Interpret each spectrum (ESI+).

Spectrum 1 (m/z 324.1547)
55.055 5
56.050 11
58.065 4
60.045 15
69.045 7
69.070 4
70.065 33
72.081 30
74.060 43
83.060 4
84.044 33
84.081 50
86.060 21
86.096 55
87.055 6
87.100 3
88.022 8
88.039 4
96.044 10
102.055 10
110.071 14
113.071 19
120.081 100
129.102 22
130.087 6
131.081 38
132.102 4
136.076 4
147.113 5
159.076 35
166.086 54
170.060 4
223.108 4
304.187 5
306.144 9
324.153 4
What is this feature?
[M+H]+ of C15H21N3O5; probably Ala-Ser-Phe, CC(N)C(=O)NC(CO)C(=O)NC(Cc1ccccc1)C(=O)O or a near isomer. Class: Polypeptides. Confidence 0.74. It comes off at 1.9 min.
Annotated peaks: 55.055 = C4H7+; 56.050 = C3H6N+; 58.065 = C3H8N+; 60.045 = C2H6NO+; 69.045 = C3H5N2+; 69.070 = C5H9+; 70.065 = C4H8N+; 72.081 = C4H10N+; 74.060 = C3H8NO+; 84.044 = C4H6NO+; 84.081 = C5H10N+; 86.060 = C4H8NO+; 86.096 = C5H12N+; 87.055 = C3H7N2O+; 96.044 = C5H6NO+; 102.055 = C4H8NO2+; 110.071 = C5H8N3+; 113.071 = C5H9N2O+; 120.081 = C8H10N+; 129.102 = C6H13N2O+; 130.087 = C6H12NO2+; 131.081 = C5H11N2O2+; 132.102 = C6H14NO2+; 147.113 = C6H15N2O2+; 159.076 = C6H11N2O3+; 166.086 = C9H12NO2+; 170.060 = C11H8NO+; 223.108 = C11H15N2O3+; 306.144 = C15H20N3O4+; 324.153 = C15H22N3O5+ precursor
Structure candidates for C15H21N3O5 [M+H]+, most likely first: Ala-Ser-Phe, CC(N)C(=O)NC(CO)C(=O)NC(Cc1ccccc1)C(=O)O: 0.74; not listed: 0.26

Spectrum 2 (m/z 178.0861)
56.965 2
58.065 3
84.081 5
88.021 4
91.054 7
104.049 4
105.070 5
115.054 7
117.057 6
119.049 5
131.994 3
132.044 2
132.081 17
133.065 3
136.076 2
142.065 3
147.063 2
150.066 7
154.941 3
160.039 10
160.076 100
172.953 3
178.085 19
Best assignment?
Likely 5-Hydroxytryptophol, OCCc1c[nH]c2ccc(O)cc12 (C10H11NO2, [M+H]+). Confidence 0.85. It comes off at 1.9 min.
Annotated peaks: 91.054 = C7H7+; 104.049 = C7H6N+; 105.070 = C8H9+; 115.054 = C9H7+; 119.049 = C8H7O+; 132.081 = C9H10N+; 160.076 = C10H10NO+; 178.085 = C10H12NO2+ precursor
Structure candidates for C10H11NO2 [M+H]+, most likely first: 5-Hydroxytryptophol, OCCc1c[nH]c2ccc(O)cc12: 0.85; not listed: 0.15

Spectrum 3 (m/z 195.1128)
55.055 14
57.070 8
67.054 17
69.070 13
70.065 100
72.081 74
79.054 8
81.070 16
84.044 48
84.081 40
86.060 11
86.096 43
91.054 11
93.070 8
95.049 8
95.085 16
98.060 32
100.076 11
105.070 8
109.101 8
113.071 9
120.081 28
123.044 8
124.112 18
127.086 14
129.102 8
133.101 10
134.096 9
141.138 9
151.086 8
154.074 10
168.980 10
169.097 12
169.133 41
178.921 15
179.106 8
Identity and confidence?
Ion formula probably C10H15N2O2+. Confidence 0.76. It comes off at 1.9 min.
Annotated peaks: 55.055 = C4H7+; 57.070 = C4H9+; 67.054 = C5H7+; 69.070 = C5H9+; 70.065 = C4H8N+; 72.081 = C4H10N+; 79.054 = C6H7+; 81.070 = C6H9+; 84.044 = C4H6NO+; 84.081 = C5H10N+; 86.060 = C4H8NO+; 86.096 = C5H12N+; 91.054 = C7H7+; 93.070 = C7H9+; 95.049 = C6H7O+; 95.085 = C7H11+; 98.060 = C5H8NO+; 100.076 = C5H10NO+; 105.070 = C8H9+; 109.101 = C8H13+; 113.071 = C5H9N2O+; 120.081 = C8H10N+; 123.044 = C7H7O2+; 124.112 = C8H14N+; 127.086 = C6H11N2O+; 129.102 = C6H13N2O+; 134.096 = C9H12N+; 151.086 = C8H11N2O+; 169.097 = C8H13N2O2+

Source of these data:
Source: Mus musculus
MS platform: Q Exactive
Time: 12 days post infection
Setting: duodenum
Treatment: Trypanosoma cruzi infection
Distance from anus: 50 cm
Health: Chagas disease
Method: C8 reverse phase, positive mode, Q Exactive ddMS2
Material: small intestine tissue
Study: Mice GIMap Small-Intestine Positive
